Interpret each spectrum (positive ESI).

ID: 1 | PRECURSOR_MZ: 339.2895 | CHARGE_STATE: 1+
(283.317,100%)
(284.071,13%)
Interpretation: Ion formula C21H39O3+; adduct and structure open. This scan alone may not settle the call. Much of the strong signal is not assigned to this ion. Elutes at 21.7 min.

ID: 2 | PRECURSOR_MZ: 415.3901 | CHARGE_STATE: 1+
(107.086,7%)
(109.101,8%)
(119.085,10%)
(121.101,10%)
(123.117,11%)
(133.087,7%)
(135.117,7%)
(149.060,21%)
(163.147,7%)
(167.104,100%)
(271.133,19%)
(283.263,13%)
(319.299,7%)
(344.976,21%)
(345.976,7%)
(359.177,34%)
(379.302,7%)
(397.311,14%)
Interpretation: Small ions: 135.117 C10H15+, 133.087 C6H13O3+, 123.117 C9H15+, 121.101 C9H13+, 119.085 C9H11+, 109.101 C8H13+, 107.086 C8H11+. Elutes at 21.6 min.

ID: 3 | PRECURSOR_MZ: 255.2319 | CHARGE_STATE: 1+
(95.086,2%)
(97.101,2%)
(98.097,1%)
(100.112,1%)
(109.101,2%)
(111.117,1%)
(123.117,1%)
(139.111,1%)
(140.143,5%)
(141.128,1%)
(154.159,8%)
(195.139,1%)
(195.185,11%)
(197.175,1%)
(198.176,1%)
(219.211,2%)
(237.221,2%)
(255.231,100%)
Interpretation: Ion C16H31O2+, likely [M+H]+ of C16H30O2; structure open. Elutes at 22.2 min.

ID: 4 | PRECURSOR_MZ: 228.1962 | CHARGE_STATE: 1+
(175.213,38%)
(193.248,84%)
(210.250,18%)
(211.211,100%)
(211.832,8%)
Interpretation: Ion formula probably C13H26NO2+. Much of the strong signal is not assigned to this ion. Elutes at 21.6 min.

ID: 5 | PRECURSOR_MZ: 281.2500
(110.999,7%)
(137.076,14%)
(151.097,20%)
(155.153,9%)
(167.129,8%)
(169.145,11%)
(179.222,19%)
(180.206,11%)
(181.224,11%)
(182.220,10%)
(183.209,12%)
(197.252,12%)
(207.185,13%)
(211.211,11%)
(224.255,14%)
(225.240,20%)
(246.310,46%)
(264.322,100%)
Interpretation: Unassigned. Elutes at 22.2 min.

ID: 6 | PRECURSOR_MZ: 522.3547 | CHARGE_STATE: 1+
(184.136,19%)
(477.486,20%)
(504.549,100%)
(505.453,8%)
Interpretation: Ion formula C26H53NO7P+; adduct and structure open. This scan alone may not settle the call. Much of the strong signal is not assigned to this ion. Elutes at 21.8 min.

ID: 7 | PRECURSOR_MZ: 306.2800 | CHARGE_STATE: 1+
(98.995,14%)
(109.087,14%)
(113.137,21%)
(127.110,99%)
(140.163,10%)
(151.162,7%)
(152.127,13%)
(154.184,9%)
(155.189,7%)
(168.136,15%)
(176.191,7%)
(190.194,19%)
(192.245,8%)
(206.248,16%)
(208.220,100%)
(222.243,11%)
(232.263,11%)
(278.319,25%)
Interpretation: Ion formula C20H36NO+; adduct and structure open. This scan alone may not settle the call. Much of the strong signal is not assigned to this ion. Elutes at 22.0 min.

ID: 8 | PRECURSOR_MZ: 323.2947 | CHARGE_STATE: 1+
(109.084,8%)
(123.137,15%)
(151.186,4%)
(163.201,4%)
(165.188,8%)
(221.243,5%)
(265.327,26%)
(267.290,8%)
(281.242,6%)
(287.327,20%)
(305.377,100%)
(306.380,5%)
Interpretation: Ion formula C21H39O2+; adduct and structure open. This scan alone may not settle the call. Much of the strong signal is not assigned to this ion. Elutes at 21.7 min.

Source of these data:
Organism: Homo sapiens
Acquired on: LTQ Orbitrap Velos
Treatment: icMERS-CoV infection
Time: 0 h
Method: lipidomics LC-MS/MS positive mode, HSS T3 column, LTQ Orbitrap Velos
Material: primary human airway epithelial cells
Data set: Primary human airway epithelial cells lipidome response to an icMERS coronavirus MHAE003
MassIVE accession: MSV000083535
